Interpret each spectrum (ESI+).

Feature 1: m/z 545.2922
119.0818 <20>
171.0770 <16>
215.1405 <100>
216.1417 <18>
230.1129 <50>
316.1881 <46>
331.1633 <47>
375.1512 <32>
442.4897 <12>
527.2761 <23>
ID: Main product ions: 375.1512 C14H23N4O8+, 230.1129 C9H16N3O4+, 171.0770 C7H11N2O3+, 119.0818 C4H11N2O2+. Ion C23H41N6O9+, likely [M+H]+ of C23H40N6O9; structure open. Confidence 0.79. Retention 1.1 min.
Candidates for C23H40N6O9 [M+H]+, with the chance of each: CC(C)C(NC(=O)C1CCCN1C(=O)C(NC(=O)C(CCC(N)=O)NC(=O)C(N)C(C)O)C(C)O)C(=O)O (in silico) 12% | something else 88%

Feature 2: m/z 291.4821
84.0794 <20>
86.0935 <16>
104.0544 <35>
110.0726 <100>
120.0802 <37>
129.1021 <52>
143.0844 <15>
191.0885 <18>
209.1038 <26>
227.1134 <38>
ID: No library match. No formula scored well. Fragments with one fitting formula: 84.0794 C5H10N+. Often a marker: 84.0794 (lysine or pipecolate immonium); isomers are possible. Retention 1.1 min.

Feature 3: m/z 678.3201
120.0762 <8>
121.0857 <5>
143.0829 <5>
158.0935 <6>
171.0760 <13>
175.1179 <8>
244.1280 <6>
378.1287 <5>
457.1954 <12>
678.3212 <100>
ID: Best ion formula, uncertain: C29H44N9O10+. A better scan would help confirm this. Confidence 0.80. Retention 1.1 min.

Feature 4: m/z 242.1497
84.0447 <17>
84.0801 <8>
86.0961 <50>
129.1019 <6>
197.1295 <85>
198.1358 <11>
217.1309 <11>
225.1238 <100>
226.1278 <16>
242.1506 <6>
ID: Assigned ions: 225.1238 C11H17N2O3+, 129.1019 C6H13N2O+, 86.0961 C5H12N+, 84.0801 C5H10N+, 84.0447 C4H6NO+. [M+H]+ of C11H19N3O3; a weak lead is CC(C)CC1NC(=O)C(CCC(N)=O)NC1=O or something close to it. Class: Carboxylic acids and derivatives. Confidence 0.60. Retention 1.1 min.
Candidates for C11H19N3O3 [M+H]+, with the chance of each: CC(C)CC1NC(=O)C(CCC(N)=O)NC1=O 60% | 3-(5-butan-2-yl-3,6-dioxopiperazin-2-yl)propanamide, CCC(C)C1NC(=O)C(CCC(N)=O)NC1=O (in silico) 3% | something else 37%

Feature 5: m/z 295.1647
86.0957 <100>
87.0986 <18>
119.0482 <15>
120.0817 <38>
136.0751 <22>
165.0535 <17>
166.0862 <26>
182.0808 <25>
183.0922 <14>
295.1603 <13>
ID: Fragment formulas: 182.0808 C9H12NO3+, 166.0862 C9H12NO2+, 86.0957 C5H12N+. Likely H-Leu-Tyr-OH, CC(C)CC(N)C(=O)NC(Cc1ccc(O)cc1)C(=O)O or a close isomer (C15H22N2O4, [M+H]+). Class: Carboxylic acids and derivatives. Confidence 0.82. Retention 1.2 min.
Candidates for C15H22N2O4 [M+H]+, with the chance of each: H-Leu-Tyr-OH, CC(C)CC(N)C(=O)NC(Cc1ccc(O)cc1)C(=O)O 32% | Ile-Tyr, CCC(C)C(N)C(=O)NC(Cc1ccc(O)cc1)C(=O)O 28% | something else 40%

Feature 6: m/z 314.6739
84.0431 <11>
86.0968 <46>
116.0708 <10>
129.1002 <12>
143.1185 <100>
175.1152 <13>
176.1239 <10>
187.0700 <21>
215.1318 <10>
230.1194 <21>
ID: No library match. No formula scored well. Fragments with one fitting formula: 86.0968 C5H12N+. Often a marker: 86.0968 (leucine or isoleucine immonium); isomers are possible. Retention 1.2 min.

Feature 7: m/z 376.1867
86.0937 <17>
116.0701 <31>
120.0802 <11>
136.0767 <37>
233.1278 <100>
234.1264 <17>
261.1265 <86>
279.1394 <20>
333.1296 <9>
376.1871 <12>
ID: Assigned ions: 233.1278 C13H17N2O2+, 116.0701 C5H10NO2+. Likely Pro-Tyr-Pro, O=C(NC(Cc1ccc(O)cc1)C(=O)N1CCCC1C(=O)O)C1CCCN1 or a close isomer (C19H25N3O5, [M+H]+). Confidence 0.70. Retention 1.2 min.
Candidates for C19H25N3O5 [M+H]+, with the chance of each: Pro-Tyr-Pro, O=C(NC(Cc1ccc(O)cc1)C(=O)N1CCCC1C(=O)O)C1CCCN1 70% | something else 30%

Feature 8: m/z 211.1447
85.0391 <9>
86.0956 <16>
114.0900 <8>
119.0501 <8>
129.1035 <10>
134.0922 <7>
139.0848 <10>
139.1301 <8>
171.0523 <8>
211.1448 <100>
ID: The ion is C11H19N2O2+. A better scan would help confirm this. Retention 1.2 min.

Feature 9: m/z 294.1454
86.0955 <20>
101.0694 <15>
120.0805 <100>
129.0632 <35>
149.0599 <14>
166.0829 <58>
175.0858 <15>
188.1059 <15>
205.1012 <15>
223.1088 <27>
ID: Fragments: 223.1088 C11H15N2O3+, 166.0829 C4H12N3O4+. Ion C14H20N3O4+, likely [M+H]+ of C14H19N3O4; structure open. Class: Carboxylic acids and derivatives. Confidence 0.81. Retention 1.2 min.
Candidates for C14H19N3O4 [M+H]+, with the chance of each: Ala-Gly-Phe, CC(N)C(=O)NCC(=O)NC(Cc1ccccc1)C(=O)O 29% | CNCC(=O)NCC(=O)NC(Cc1ccccc1)C(=O)O (in silico) 4% | Phe-Gly-Ala, CC(NC(=O)CNC(=O)C(N)Cc1ccccc1)C(=O)O 4% | something else 63%

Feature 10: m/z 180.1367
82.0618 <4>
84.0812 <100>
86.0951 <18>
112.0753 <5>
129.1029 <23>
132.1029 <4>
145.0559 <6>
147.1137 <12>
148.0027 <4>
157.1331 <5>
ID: Best ion formula, uncertain: C11H18NO+. A better scan would help confirm this. Confidence 0.78. Retention 1.2 min.

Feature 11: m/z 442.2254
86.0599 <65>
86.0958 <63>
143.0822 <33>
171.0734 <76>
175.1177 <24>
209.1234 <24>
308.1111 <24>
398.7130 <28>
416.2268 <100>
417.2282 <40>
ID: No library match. No formula scored well. Fragments with one fitting formula: 86.0958 C5H12N+, 86.0599 C4H8NO+. Often a marker: 86.0958 (leucine or isoleucine immonium); isomers are possible. Retention 1.3 min.

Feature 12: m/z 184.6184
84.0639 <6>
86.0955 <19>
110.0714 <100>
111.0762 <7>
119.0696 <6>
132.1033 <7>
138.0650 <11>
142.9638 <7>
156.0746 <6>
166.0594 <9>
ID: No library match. No formula scored well. Retention 1.3 min.

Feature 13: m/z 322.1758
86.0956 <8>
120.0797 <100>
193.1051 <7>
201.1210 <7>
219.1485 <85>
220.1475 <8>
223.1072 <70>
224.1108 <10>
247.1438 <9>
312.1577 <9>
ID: Fragments: 247.1438 C14H19N2O2+, 223.1072 C11H15N2O3+, 219.1485 C13H19N2O+, 86.0956 C5H12N+. Likely Val-Phe-Gly, CC(C)C(N)C(=O)NC(Cc1ccccc1)C(=O)NCC(=O)O or a close isomer (C16H23N3O4, [M+H]+). Class: Polypeptides. Confidence 0.75. Retention 1.3 min.
Candidates for C16H23N3O4 [M+H]+, with the chance of each: Val-Phe-Gly, CC(C)C(N)C(=O)NC(Cc1ccccc1)C(=O)NCC(=O)O 75% | something else 25%

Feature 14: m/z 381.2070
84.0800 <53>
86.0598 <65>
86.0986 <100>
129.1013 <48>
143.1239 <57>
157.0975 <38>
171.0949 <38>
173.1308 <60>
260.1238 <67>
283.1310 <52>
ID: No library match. No formula scored well. Fragments with one fitting formula: 86.0598 C4H8NO+, 84.0800 C5H10N+. Often a marker: 84.0800 (lysine or pipecolate immonium); isomers are possible. Retention 1.3 min.

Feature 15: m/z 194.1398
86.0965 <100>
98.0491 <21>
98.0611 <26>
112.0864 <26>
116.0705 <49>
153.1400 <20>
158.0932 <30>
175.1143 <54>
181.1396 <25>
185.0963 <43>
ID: Best ion formula, uncertain: C8H20NO4+. A better scan would help confirm this. Some main peaks are unassigned, so the spectrum may be mixed. Retention 1.4 min.

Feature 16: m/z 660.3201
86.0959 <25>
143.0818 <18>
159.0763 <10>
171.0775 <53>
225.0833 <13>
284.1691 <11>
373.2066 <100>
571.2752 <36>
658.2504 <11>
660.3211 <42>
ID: Ion C27H46N7O12+, likely [M+H]+ of C27H45N7O12; structure open. A better scan would help confirm this. Confidence 0.86. Retention 1.4 min.

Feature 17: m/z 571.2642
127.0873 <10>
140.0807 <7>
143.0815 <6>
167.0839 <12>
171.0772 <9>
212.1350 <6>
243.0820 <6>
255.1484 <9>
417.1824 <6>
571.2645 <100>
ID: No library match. No formula scored well. Fragments with one fitting formula: 127.0873 C6H11N2O+. Retention 1.4 min.

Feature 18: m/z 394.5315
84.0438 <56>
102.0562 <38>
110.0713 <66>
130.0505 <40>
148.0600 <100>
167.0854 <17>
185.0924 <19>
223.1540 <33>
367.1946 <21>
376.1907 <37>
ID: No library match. No formula scored well. Fragments with one fitting formula: 84.0438 C4H6NO+. Often a marker: 84.0438 (glutamate or glutamine fragment); isomers are possible. Retention 1.4 min.

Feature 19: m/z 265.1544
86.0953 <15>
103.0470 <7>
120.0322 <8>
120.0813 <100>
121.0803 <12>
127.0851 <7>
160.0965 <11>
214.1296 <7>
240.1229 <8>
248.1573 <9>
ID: Peaks explained: 160.0965 C7H14NO3+, 86.0953 C5H12N+. Ion C14H21N2O3+, likely [M+H]+ of C14H20N2O3; structure open. Class: Carboxylic acids and derivatives. Confidence 0.89. Retention 1.4 min.
Candidates for C14H20N2O3 [M+H]+, with the chance of each: Phenylalanylvaline, CC(C)C(NC(=O)C(N)Cc1ccccc1)C(=O)O 14% | something else 86%

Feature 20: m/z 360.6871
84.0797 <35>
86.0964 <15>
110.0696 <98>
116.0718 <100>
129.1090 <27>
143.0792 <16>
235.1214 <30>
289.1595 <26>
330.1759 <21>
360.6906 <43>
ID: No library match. No formula scored well. Fragments with one fitting formula: 86.0964 C5H12N+, 84.0797 C5H10N+. Often a marker: 86.0964 (leucine or isoleucine immonium), 84.0797 (lysine or pipecolate immonium); isomers are possible. Retention 1.4 min.

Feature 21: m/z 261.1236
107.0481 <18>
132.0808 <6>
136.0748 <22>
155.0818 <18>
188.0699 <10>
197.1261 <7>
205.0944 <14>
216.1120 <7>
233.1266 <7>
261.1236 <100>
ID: Main product ions: 188.0699 C11H10NO2+, 155.0818 C7H11N2O2+, 136.0748 C8H10NO+, 107.0481 C7H7O+. [M+H]+ of C14H16N2O3; a weak lead is cyclo(tyrosyl-prolyl), O=C1NC(Cc2ccc(O)cc2)C(=O)N2CCCC12 or something close to it. Confidence 0.57. Retention 1.5 min.
Candidates for C14H16N2O3 [M+H]+, with the chance of each: cyclo(tyrosyl-prolyl), O=C1NC(Cc2ccc(O)cc2)C(=O)N2CCCC12 57% | something else 43%

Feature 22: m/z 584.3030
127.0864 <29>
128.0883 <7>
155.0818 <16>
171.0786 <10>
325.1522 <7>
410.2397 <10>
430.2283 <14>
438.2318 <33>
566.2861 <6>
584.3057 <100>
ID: Ion C25H42N7O9+, likely [M+H]+ of C25H41N7O9; structure open. Class: Polypeptides. A better scan would help confirm this. Confidence 0.89. Retention 1.5 min.

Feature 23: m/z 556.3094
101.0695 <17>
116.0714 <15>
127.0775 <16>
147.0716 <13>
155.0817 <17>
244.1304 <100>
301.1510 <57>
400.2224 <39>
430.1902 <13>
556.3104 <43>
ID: Ion C24H42N7O8+, likely [M+H]+ of C24H41N7O8; structure open. A better scan would help confirm this. Confidence 0.87. Retention 1.5 min.

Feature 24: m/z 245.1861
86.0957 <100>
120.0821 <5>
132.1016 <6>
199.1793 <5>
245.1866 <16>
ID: Ion C12H25N2O3+, likely [M+H]+ of C12H24N2O3; structure open. Class: Carboxylic acids and derivatives. A better scan would help confirm this. Confidence 0.92. Retention 1.5 min.
Candidates for C12H24N2O3 [M+H]+, with the chance of each: Leucylleucine, CC(C)CC(N)C(=O)NC(CC(C)C)C(=O)O 20% | H-Leu-Ile-OH, CCC(C)C(NC(=O)C(N)CC(C)C)C(=O)O 9% | something else 71%

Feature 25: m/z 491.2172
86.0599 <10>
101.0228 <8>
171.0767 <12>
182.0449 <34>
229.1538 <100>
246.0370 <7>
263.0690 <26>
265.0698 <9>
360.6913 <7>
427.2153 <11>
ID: Best ion formula, uncertain: C20H35N4O8S+. A better scan would help confirm this. Confidence 0.72. Retention 1.5 min.

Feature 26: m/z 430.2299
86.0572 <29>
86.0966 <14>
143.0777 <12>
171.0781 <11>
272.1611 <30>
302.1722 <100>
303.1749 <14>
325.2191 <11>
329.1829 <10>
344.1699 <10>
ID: Ion C18H32N5O7+, likely [M+H]+ of C18H31N5O7; structure open. Class: Carboxylic acids and derivatives. A better scan would help confirm this. Confidence 0.89. Retention 1.5 min.

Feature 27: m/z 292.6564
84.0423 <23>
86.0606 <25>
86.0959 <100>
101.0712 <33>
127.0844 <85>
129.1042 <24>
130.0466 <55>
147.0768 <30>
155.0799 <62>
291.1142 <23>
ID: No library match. No formula scored well. Fragments with one fitting formula: 86.0959 C5H12N+, 86.0606 C4H8NO+. Often a marker: 86.0959 (leucine or isoleucine immonium); isomers are possible. Retention 1.6 min.

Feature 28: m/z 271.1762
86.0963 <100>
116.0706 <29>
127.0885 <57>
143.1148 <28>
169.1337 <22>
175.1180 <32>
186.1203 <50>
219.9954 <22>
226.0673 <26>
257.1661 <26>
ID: The ion is C12H23N4O3+. A better scan would help confirm this. Retention 1.6 min.

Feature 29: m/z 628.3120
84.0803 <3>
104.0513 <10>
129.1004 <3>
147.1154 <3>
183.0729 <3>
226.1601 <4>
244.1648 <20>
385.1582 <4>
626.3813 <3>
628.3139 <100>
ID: Ion C27H46N7O8S+, likely [M+H]+ of C27H45N7O8S; structure open. Class: Polypeptides. A better scan would help confirm this. Confidence 0.81. Retention 1.6 min.
Candidates for C27H45N7O8S [M+H]+, with the chance of each: CSCCC(NC(=O)C(C)NC(=O)C1CCC(=O)N1)C(=O)NC(C)C(=O)N1CCCC1C(=O)NC(CCCCN)C(=O)O (in silico) 16% | something else 84%

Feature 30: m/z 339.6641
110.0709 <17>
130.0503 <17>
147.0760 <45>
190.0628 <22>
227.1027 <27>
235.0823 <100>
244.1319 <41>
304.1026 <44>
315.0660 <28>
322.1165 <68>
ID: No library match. No formula scored well. Retention 1.6 min.

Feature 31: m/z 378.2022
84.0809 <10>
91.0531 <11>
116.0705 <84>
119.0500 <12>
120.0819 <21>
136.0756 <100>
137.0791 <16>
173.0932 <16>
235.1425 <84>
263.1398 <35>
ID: [M+H]+ of C19H27N3O5; a weak lead is Tyr-Val-Pro, CC(C)C(NC(=O)C(N)Cc1ccc(O)cc1)C(=O)N1CCCC1C(=O)O or something close to it. Class: Carboxylic acids and derivatives. A better scan would help confirm this. Confidence 0.58. Retention 1.6 min.
Candidates for C19H27N3O5 [M+H]+, with the chance of each: Tyr-Val-Pro, CC(C)C(NC(=O)C(N)Cc1ccc(O)cc1)C(=O)N1CCCC1C(=O)O 58% | Val-Tyr-Pro, CC(C)C(N)C(=O)NC(Cc1ccc(O)cc1)C(=O)N1CCCC1C(=O)O 8% | something else 34%

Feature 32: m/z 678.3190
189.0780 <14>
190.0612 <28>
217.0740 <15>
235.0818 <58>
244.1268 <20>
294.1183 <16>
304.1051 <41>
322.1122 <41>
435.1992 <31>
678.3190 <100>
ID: Assigned ions: 217.0740 C15H9N2+, 190.0612 C9H8N3O2+. Best ion formula, uncertain: C29H44N9O10+. Confidence 0.84. Retention 1.6 min.

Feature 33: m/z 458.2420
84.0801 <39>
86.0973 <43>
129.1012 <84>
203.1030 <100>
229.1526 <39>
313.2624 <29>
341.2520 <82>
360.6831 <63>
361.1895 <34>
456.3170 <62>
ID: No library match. No formula scored well. Fragments with one fitting formula: 86.0973 C5H12N+, 84.0801 C5H10N+. Often a marker: 86.0973 (leucine or isoleucine immonium), 84.0801 (lysine or pipecolate immonium); isomers are possible. Retention 1.7 min.

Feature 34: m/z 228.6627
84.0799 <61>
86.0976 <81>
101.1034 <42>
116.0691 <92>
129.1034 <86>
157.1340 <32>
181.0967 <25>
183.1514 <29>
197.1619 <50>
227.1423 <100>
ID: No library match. No formula scored well. Retention 1.7 min.

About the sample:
Species named by the depositors: Homo sapiens
MS platform: maXis
Preparation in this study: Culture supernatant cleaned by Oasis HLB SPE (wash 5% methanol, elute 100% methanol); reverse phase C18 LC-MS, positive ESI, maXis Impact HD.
This injection: medium: brain heart infusion broth; material: culture supernatant; setting: aerobic; extract: SPE, 100% methanol elution; strain: Rothia dentocariosa M567; method: C18 reverse phase, positive ESI, maXis Impact HD
Study: HMP cultures full set
Keywords: bacteria, cultures, gut
Repository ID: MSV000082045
